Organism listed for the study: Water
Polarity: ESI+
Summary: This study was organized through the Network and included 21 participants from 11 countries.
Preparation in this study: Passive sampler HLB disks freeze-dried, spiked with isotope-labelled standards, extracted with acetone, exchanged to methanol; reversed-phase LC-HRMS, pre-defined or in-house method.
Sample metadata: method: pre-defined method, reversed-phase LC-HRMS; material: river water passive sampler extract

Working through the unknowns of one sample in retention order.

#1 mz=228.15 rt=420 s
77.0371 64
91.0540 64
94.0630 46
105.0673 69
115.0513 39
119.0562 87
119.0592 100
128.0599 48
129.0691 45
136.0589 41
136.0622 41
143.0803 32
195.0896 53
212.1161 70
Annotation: Low-mass fragments fit 91.0540 C7H7+. Commonly read as 91.0540 (benzyl or tropylium), though other structures fit. No confident formula. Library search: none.

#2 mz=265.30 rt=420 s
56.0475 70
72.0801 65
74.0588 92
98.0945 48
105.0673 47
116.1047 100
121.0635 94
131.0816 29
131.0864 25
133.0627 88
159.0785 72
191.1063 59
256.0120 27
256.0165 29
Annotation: No confident formula. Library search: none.

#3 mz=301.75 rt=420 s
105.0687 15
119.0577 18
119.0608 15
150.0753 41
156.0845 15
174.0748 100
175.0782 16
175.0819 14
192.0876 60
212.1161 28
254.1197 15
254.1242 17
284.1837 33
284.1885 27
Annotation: No confident formula. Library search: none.

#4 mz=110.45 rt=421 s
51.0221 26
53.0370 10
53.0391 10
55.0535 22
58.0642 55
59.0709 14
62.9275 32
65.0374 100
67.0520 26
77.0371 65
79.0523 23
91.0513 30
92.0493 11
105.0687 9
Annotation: No confident formula. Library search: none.

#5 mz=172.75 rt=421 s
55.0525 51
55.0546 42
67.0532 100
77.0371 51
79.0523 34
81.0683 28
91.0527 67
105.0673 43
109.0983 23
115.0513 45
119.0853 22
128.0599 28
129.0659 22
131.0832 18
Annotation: No confident formula. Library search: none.

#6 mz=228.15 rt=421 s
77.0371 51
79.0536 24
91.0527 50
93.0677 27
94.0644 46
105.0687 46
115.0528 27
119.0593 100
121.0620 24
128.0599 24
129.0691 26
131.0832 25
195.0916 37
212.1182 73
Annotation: No confident formula. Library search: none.

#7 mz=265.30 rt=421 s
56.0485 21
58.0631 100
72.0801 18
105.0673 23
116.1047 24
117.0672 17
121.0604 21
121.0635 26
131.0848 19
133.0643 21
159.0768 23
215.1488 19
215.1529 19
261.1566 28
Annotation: No confident formula. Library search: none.

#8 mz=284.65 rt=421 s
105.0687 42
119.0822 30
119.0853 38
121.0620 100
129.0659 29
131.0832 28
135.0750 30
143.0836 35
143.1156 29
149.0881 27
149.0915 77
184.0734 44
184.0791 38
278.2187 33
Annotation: No confident formula. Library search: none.
